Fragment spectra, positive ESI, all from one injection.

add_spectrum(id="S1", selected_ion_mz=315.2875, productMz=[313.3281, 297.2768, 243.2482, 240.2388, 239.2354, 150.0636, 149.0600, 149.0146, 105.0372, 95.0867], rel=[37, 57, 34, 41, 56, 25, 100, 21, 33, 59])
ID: C19H39O3+; most likely C19H38O3 as [M+H]+. No structure assigned. RT 474 s.

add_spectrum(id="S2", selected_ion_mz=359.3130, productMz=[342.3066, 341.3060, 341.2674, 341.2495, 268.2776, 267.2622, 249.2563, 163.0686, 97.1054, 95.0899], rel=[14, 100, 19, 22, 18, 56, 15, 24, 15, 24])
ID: Peaks explained: 341.3060 C21H41O3+, 249.2563 C18H33+. C21H43O4+; most likely C21H42O4 as [M+H]+. No structure assigned. RT 468 s.

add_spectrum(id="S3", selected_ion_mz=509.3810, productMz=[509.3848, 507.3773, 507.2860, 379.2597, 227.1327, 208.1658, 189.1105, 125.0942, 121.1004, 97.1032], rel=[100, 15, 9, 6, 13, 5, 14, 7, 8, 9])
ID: Best ion formula, uncertain: C30H53O6+. A better scan would help confirm this. RT 473 s.

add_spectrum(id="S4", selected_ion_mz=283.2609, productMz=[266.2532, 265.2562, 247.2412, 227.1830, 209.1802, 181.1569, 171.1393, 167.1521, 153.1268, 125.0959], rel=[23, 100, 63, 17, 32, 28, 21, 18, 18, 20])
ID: Neutral losses: 2 H2O to 247.2412. RT 471 s.

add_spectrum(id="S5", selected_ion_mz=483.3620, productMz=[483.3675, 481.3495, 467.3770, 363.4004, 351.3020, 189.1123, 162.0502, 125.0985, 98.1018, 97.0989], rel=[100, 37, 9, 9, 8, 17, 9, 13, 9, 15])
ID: Not annotated. RT 468 s.

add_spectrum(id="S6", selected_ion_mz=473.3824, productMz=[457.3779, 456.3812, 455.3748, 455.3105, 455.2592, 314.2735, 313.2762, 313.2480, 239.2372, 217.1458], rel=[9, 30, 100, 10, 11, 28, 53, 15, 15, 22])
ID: Best ion formula, uncertain: C27H53O6+. RT 471 s.

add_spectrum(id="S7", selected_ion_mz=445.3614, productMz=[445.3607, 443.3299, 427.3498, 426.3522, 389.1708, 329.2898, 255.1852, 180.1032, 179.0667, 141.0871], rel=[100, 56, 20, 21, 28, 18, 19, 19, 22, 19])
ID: Neutral losses: H2O to 427.3498. RT 478 s.

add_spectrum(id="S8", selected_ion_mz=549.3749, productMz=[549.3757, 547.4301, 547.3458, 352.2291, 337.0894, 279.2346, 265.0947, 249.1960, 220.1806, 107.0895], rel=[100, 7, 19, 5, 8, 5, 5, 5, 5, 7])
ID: Ion formula C30H54NaO7+; adduct and structure open. This ion alone may not settle the call. RT 473 s.

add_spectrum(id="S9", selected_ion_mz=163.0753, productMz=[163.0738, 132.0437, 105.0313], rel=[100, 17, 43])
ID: Ion formula C10H11O2+; adduct and structure open. A better scan would help confirm this. RT 473 s.

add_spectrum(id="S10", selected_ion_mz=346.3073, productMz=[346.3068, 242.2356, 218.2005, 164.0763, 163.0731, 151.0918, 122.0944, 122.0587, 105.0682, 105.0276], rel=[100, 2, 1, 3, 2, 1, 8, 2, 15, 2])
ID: Fragment formulas: 122.0587 C7H8NO+, 105.0682 C8H9+. Likely N-(2-phenylethyl)pentadecanamide, CCCCCCCCCCCCCCC(=O)NCCc1ccccc1 or a close isomer (C23H39NO, [M+H]+). RT 470 s.

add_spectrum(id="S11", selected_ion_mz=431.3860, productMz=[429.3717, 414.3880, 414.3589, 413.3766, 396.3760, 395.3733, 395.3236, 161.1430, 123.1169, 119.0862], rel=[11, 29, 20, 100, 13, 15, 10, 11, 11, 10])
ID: Peaks explained: 413.3766 C29H49O+, 123.1169 C9H15+, 119.0862 C9H11+. Best ion formula, uncertain: C29H51O2+. Estimated probability 0.80. RT 474 s.

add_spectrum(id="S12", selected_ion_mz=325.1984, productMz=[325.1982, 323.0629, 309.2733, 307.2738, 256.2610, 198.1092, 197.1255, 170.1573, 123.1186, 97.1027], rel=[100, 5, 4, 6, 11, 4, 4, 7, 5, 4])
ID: Fragments with one fitting formula: 123.1186 C9H15+, 97.1027 C7H13+. RT 482 s.

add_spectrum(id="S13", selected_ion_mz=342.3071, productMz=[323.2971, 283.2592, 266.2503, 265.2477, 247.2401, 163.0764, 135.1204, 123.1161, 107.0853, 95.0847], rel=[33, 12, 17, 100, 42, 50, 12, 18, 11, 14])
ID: Best ion formula, uncertain: C21H41O3+. What was isolated is the M+1 isotope of that ion. RT 480 s.

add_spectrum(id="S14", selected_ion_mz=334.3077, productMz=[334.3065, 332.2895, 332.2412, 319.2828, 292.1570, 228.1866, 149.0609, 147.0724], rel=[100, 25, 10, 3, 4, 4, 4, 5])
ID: Ion formula C20H41NNaO+; adduct and structure open. This ion alone may not settle the call. RT 481 s.

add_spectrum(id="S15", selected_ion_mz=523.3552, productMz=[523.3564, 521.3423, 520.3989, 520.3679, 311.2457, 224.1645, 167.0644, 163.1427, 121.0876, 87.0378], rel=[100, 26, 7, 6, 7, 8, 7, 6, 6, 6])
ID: Best ion formula, uncertain: C28H52NaO7+. This ion alone may not settle the call. RT 469 s.

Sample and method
Organism or sample type: Homo sapiens
Instrument: maXis
Sample metadata: clinical group: deceased; extract: 80% methanol; material: skin swab; treatment: decomposition of donor body outdoors; method: reverse phase C18, positive ESI, maXis II
Data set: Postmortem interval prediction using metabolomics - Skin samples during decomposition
